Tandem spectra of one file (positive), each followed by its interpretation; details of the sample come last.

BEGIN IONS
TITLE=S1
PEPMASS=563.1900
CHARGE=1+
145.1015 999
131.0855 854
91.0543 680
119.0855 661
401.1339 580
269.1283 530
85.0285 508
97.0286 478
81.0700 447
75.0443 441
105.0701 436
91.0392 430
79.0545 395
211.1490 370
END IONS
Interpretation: Low-mass fragments fit 145.1015 C11H13+, 131.0855 C10H11+, 119.0855 C9H11+, 105.0701 C8H9+, 97.0286 C5H5O2+, 91.0543 C7H7+, 91.0392 C3H7O3+, 85.0285 C4H5O2+, 81.0700 C6H9+, 79.0545 C6H7+, 75.0443 C3H7O2+. No confident formula. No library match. tR 479 s.

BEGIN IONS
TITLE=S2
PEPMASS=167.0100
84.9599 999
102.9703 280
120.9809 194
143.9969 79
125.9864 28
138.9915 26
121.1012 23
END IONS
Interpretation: Likely calcium adduct ion: CaC3H8N2O2Na+. tR 461 s.

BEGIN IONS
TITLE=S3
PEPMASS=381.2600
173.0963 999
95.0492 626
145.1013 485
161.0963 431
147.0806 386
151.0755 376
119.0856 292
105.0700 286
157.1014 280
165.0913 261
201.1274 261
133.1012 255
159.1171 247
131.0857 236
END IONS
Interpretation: Low-mass fragments fit 165.0913 C10H13O2+, 159.1171 C12H15+, 157.1014 C12H13+, 151.0755 C9H11O2+, 145.1013 C11H13+, 133.1012 C10H13+, 131.0857 C10H11+, 119.0856 C9H11+, 105.0700 C8H9+, 95.0492 C6H7O+. Candidate ion formulas, none certain: C17H37N2O7+ 0.12. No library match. tR 455 s.

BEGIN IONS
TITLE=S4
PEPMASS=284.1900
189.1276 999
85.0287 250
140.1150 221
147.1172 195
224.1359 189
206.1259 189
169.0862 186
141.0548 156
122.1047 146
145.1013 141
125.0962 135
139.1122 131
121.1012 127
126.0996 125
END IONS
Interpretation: Low-mass fragments fit 147.1172 C11H15+, 121.1012 C9H13+. No confident formula. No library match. tR 468 s.

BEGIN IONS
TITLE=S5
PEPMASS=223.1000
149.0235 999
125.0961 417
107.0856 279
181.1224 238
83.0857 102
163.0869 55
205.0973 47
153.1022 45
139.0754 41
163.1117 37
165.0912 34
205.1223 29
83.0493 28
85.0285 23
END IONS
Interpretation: Best ion formula, uncertain: C9H19O4S+. The call may need more than this one scan. Some main peaks are unassigned, so the spectrum may be mixed. tR 477 s.

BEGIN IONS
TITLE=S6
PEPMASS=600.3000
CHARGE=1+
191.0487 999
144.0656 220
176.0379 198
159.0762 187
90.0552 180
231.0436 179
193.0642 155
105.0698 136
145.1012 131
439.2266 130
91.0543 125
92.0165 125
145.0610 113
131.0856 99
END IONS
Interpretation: Low-mass fragments fit 159.0762 C6H11N2O3+, 145.1012 C11H13+, 145.0610 C5H9N2O3+, 144.0656 C6H10NO3+, 131.0856 C10H11+, 105.0698 C8H9+, 91.0543 C7H7+, 90.0552 C3H8NO2+. No confident formula. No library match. tR 455 s.

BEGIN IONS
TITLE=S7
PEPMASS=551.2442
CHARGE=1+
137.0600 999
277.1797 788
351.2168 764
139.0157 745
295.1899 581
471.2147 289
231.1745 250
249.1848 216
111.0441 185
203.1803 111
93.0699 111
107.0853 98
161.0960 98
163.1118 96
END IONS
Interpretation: Low-mass fragments fit 163.1118 C11H15O+, 137.0600 C8H9O2+, 111.0441 C6H7O2+, 107.0853 C8H11+, 93.0699 C7H9+. No confident formula. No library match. tR 481 s.

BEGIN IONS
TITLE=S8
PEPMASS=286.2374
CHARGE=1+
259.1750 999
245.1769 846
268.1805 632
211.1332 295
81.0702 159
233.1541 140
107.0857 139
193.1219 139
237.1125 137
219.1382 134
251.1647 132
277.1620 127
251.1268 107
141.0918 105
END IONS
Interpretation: Best ion formula, uncertain: C16H32NO3+. This scan alone may not settle the call. Some main peaks are unassigned, so the spectrum may be mixed. tR 462 s.

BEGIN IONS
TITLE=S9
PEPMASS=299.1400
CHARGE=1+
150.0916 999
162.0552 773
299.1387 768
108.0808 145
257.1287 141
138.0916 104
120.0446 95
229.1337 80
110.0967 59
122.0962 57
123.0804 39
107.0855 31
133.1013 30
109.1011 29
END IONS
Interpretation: Best ion formula, uncertain: C17H19N2O3+. This scan alone may not settle the call. tR 450 s.
Fragment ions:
  299.1387: C17H19N2O3+ (precursor)
  257.1287: C15H17N2O2+ (C2H2O lost)
  229.1337: C14H17N2O+ (C3H2O2 lost)
  162.0552: C9H8NO2+
  150.0916: C9H12NO+
  138.0916: C8H12NO+
  122.0962: C8H12N+
  120.0446: C7H6NO+
  110.0967: C7H12N+
  108.0808: C7H10N+

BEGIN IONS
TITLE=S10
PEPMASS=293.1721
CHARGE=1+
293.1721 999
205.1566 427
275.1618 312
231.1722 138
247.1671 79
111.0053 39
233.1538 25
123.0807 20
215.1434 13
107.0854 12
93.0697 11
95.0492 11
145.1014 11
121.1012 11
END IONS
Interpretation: Ion C15H26NaO4+, likely [M+Na]+ of C15H26O4; structure open. tR 469 s.
Fragment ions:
  293.1721: C15H26NaO4+ (precursor)
  275.1618: C15H24NaO3+ (H2O lost)
  247.1671: C14H24NaO2+ (CH2O2 lost)
  233.1538: C15H21O2+ (H5NaO2 lost)
  231.1722: C14H24NaO+ (CH2O3 lost)
  205.1566: C12H22NaO+ (C3H4O3 lost)
  123.0807: C8H11O+
  111.0053: C3H4NaO3+

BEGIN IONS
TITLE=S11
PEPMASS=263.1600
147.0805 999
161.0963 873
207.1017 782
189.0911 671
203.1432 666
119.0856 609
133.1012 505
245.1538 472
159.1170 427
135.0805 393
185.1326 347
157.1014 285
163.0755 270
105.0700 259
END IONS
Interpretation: No confident formula. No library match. tR 451 s.

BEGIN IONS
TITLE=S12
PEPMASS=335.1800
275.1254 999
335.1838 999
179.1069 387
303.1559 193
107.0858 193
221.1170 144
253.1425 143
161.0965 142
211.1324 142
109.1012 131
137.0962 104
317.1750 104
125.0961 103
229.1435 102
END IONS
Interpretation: Low-mass fragments fit 137.0962 C9H13O+, 125.0961 C8H13O+, 109.1012 C8H13+, 107.0858 C8H11+. No confident formula. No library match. tR 452 s.

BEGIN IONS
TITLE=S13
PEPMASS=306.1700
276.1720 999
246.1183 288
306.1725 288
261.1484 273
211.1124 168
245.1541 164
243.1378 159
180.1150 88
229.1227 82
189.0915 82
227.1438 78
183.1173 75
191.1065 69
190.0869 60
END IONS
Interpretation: Neutral losses: CH3NO to 261.1484. Candidate ion formulas, none certain: C17H24NO4+ 0.78. If C17H24NO4+: peaks explained: 261.1484 C16H21O3+, 245.1541 C16H21O2+, 243.1378 C16H19O2+, 229.1227 C15H17O2+, 227.1438 C16H19O+, 211.1124 C15H15O+, 191.1065 C12H15O2+, 190.0869 C11H12NO2+, 189.0915 C12H13O2+, 183.1173 C14H15+. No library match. tR 476 s.

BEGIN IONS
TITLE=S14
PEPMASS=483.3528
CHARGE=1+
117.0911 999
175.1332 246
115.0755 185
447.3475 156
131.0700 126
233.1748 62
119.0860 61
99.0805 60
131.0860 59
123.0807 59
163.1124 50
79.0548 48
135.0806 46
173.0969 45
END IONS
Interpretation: [M+H]+ of C24H50O9; best candidate, uncertain: PPG (8), CC(O)COC(C)COC(C)COC(C)COC(C)COC(C)COC(C)COC(C)CO. tR 468 s.
Structure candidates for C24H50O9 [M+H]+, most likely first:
  PPG (8), CC(O)COC(C)COC(C)COC(C)COC(C)COC(C)COC(C)COC(C)CO, p=0.59
  CC(O)COC(C)COC(C)COC(C)COCC(C)OCC(C)OCC(C)OCC(C)O, p=0.06
  OCCCOCCCOCCCOCCCOCCCOCCCOCCCOCCCO, p=0.06
  something else, p=0.29
Fragment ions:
  233.1748: C12H25O4+
  175.1332: C9H19O3+
  173.0969: C12H13O+
  163.1124: C11H15O+
  135.0806: C9H11O+
  131.0860: C10H11+
  131.0700: C6H11O3+
  123.0807: C8H11O+
  119.0860: C9H11+
  117.0911: C6H13O2+
  115.0755: C6H11O2+
  99.0805: C6H11O+
  79.0548: C6H7+

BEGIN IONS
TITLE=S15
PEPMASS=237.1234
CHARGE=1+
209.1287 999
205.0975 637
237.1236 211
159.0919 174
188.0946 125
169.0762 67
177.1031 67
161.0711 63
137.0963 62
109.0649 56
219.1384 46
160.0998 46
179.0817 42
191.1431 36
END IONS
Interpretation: Ion C12H17N2O3+, likely [M+H]+ of C12H16N2O3; structure open. tR 478 s.
Structure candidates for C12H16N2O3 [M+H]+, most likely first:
  COCCN(C)c1ccc2c(c1)NC(=O)C2O, p=0.07
  8-methoxy-4-(2-methoxyethyl)-1,3-dihydroquinoxalin-2-one, COCCN1CC(=O)Nc2c(OC)cccc21, p=0.03
  something else, p=0.90
Fragment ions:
  237.1236: C12H17N2O3+ (precursor)
  209.1287: C11H17N2O2+ (CO lost)
  205.0975: C11H13N2O2+ (CH4O lost)
  188.0946: C11H12N2O+•
  179.0817: C9H11N2O2+ (C3H6O lost)
  177.1031: C10H13N2O+ (C2H4O2 lost)
  169.0762: C11H9N2+ (CH8O3 lost)
  161.0711: C9H9N2O+ (C3H8O2 lost)
  159.0919: C10H11N2+ (C2H6O3 lost)
  137.0963: C9H13O+
  109.0649: C7H9O+

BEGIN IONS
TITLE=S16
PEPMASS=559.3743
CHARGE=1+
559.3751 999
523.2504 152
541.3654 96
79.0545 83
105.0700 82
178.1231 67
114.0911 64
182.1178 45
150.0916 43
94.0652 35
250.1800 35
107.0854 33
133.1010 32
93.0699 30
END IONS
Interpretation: Best ion formula, uncertain: C32H51N2O6+. This scan alone may not settle the call. tR 455 s.
Fragment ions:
  559.3751: C32H51N2O6+ (precursor)
  541.3654: C32H49N2O5+ (H2O lost)
  250.1800: C15H24NO2+
  182.1178: C10H16NO2+
  178.1231: C11H16NO+
  150.0916: C9H12NO+
  133.1010: C10H13+
  114.0911: C6H12NO+
  107.0854: C8H11+
  105.0700: C8H9+
  94.0652: C6H8N+
  93.0699: C7H9+
  79.0545: C6H7+

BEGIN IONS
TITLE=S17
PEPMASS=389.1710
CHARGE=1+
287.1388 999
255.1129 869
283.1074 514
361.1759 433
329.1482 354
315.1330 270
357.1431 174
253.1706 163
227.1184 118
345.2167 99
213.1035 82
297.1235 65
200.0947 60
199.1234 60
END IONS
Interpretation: Tentatively COC(=O)CCc1c(-c2[nH]c(C=O)c(C)c2CCC(=O)OC)[nH]c(C=O)c1C or a related isomer (C20H24N2O6, [M+H]+). tR 461 s.
Structure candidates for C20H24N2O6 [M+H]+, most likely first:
  COC(=O)CCc1c(-c2[nH]c(C=O)c(C)c2CCC(=O)OC)[nH]c(C=O)c1C, p=0.10
  COC(=O)CCc1c(C=O)[nH]c(-c2[nH]c(C=O)c(CCC(=O)OC)c2C)c1C, p=0.09
  something else, p=0.81
Fragment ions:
  361.1759: C19H25N2O5+ (CO lost)
  297.1235: C17H17N2O3+ (C3H8O3 lost)
  287.1388: C16H19N2O3+
  283.1074: C16H15N2O3+
  255.1129: C15H15N2O2+
  253.1706: C17H21N2+
  227.1184: C14H15N2O+
  199.1234: C13H15N2+

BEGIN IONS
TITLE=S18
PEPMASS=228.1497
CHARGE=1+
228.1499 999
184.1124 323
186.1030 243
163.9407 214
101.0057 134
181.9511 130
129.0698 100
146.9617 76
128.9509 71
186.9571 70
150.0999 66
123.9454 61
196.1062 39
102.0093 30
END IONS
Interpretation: Best ion formula, uncertain: C14H18N3+. This scan alone may not settle the call. tR 472 s.

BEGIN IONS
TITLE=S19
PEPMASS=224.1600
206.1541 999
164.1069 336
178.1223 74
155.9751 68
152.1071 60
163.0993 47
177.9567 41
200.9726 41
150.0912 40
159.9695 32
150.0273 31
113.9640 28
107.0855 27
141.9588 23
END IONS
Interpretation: No confident formula. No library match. tR 480 s.

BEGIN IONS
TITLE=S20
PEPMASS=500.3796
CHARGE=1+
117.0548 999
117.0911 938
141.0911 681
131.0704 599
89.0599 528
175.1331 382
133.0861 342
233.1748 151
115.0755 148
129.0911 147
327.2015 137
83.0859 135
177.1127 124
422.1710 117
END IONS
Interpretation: Tentatively PPG (8), CC(O)COC(C)COC(C)COC(C)COC(C)COC(C)COC(C)COC(C)CO or a related isomer (C24H50O9, [M+NH4]+). This scan alone may not settle the call. tR 471 s.
Structure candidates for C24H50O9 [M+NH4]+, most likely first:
  PPG (8), CC(O)COC(C)COC(C)COC(C)COC(C)COC(C)COC(C)COC(C)CO, p=0.37
  something else, p=0.63
Fragment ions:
  327.2015: C14H31O8+
  233.1748: C12H25O4+
  177.1127: C8H17O4+
  175.1331: C9H19O3+
  141.0911: C8H13O2+
  133.0861: C6H13O3+
  131.0704: C6H11O3+
  129.0911: C7H13O2+
  117.0911: C6H13O2+
  117.0548: C5H9O3+
  115.0755: C6H11O2+
  89.0599: C4H9O2+
  83.0859: C6H11+

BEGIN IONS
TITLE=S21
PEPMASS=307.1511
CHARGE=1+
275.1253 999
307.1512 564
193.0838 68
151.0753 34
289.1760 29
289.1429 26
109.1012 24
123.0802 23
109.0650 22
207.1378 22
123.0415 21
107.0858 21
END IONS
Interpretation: Best ion formula, uncertain: C15H24NaO5+. This scan alone may not settle the call. tR 458 s.
Structure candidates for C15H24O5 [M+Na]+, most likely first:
  Dihydroartemisinin, CC1CCC2C(C)C(O)OC3OC4(C)CCC1C32OO4, p=0.20
  CC1CCC2C(C)C(O)OC3OCC4(C)CC1C32OO4, p=0.09
  CC(C=O)C1CCC(C)C2CCC3(C)OOC12C(O)O3, p=0.07
  something else, p=0.64
Fragment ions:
  307.1512: C15H24NaO5+ (precursor)
  275.1253: C14H20NaO4+ (CH4O lost)
  193.0838: C9H14NaO3+

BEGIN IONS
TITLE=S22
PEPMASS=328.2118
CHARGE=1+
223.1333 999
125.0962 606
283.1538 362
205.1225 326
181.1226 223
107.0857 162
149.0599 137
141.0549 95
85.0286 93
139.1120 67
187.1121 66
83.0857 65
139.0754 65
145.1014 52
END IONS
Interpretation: Ion C17H30NO5+, likely [M+NH4]+ of C17H26O5; structure open. tR 476 s.
Fragment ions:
  283.1538: C15H23O5+ (C2H7N lost)
  223.1333: C13H19O3+
  181.1226: C11H17O2+
  149.0599: C9H9O2+
  145.1014: C11H13+
  141.0549: C7H9O3+
  139.1120: C9H15O+
  139.0754: C8H11O2+
  125.0962: C8H13O+
  107.0857: C8H11+
  85.0286: C4H5O2+
  83.0857: C6H11+

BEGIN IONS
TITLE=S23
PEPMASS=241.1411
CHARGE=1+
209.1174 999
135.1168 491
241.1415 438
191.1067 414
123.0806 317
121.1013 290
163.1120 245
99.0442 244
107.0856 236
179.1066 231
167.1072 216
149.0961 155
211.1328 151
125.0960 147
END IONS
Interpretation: Best ion formula, uncertain: C11H22NaO4+. This ion alone may not settle the call. tR 476 s.
Fragment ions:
  241.1415: C11H22NaO4+ (precursor)
  167.1072: C10H15O2+ (CH7NaO2 lost)
  163.1120: C11H15O+ (H7NaO3 lost)
  149.0961: C10H13O+ (CH9NaO3 lost)
  135.1168: C10H15+
  125.0960: C8H13O+
  123.0806: C8H11O+
  121.1013: C9H13+
  107.0856: C8H11+
  99.0442: C5H7O2+

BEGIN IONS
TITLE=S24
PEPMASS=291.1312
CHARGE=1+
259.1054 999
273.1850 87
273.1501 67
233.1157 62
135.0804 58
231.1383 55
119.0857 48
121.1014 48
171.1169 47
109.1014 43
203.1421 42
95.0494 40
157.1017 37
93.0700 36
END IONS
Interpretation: Neutral losses: CH4O to 259.1054. Low-mass fragments fit 135.0804 C9H11O+. No confident formula. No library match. tR 479 s.

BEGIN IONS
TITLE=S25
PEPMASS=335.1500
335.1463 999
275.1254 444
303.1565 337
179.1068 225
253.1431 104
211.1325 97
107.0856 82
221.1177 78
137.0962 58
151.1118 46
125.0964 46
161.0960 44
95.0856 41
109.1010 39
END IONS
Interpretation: Low-mass fragments fit 151.1118 C10H15O+, 137.0962 C9H13O+, 125.0964 C8H13O+, 109.1010 C8H13+, 107.0856 C8H11+, 95.0856 C7H11+. No confident formula. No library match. tR 450 s.

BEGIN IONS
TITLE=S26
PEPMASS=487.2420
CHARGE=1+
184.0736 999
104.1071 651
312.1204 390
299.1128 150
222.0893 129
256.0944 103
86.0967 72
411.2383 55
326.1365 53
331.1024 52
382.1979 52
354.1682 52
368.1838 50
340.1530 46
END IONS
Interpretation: Low-mass fragments fit 104.1071 C5H14NO+, 86.0967 C5H12N+. No confident formula. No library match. tR 464 s.

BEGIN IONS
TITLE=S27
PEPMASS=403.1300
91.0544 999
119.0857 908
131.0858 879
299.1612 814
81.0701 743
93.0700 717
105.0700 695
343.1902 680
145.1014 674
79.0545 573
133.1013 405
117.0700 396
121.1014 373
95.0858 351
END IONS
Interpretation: Low-mass fragments fit 145.1014 C11H13+, 133.1013 C10H13+, 131.0858 C10H11+, 121.1014 C9H13+, 119.0857 C9H11+, 117.0700 C9H9+, 105.0700 C8H9+, 95.0858 C7H11+, 93.0700 C7H9+, 91.0544 C7H7+, 81.0701 C6H9+, 79.0545 C6H7+. No confident formula. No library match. tR 479 s.

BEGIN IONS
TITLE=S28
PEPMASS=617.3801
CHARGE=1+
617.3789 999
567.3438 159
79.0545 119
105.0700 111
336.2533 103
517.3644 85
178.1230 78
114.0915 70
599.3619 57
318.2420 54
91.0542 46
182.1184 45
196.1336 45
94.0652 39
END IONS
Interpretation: Low-mass fragments fit 114.0915 C6H12NO+, 105.0700 C8H9+, 94.0652 C6H8N+, 91.0542 C7H7+, 79.0545 C6H7+. Candidate ion formulas, none certain: C34H53N2O8+ 0.46. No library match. tR 471 s.

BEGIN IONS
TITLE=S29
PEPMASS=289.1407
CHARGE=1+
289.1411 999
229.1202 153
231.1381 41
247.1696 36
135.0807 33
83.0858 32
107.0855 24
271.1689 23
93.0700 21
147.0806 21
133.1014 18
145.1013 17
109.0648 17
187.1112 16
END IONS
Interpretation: Neutral losses: C2H4O2 to 229.1202. Low-mass fragments fit 145.1013 C11H13+, 135.0807 C9H11O+, 133.1014 C10H13+, 109.0648 C7H9O+, 107.0855 C8H11+, 93.0700 C7H9+, 83.0858 C6H11+. No confident formula. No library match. tR 467 s.

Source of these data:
Source: Pseudo-nitzschia galaxiae
Instrument: Q-Exactive
Sample metadata: extract: unfiltered; material: culture dissolved organic matter
Data set: Pseudonitzschia Metabolomes
Accession: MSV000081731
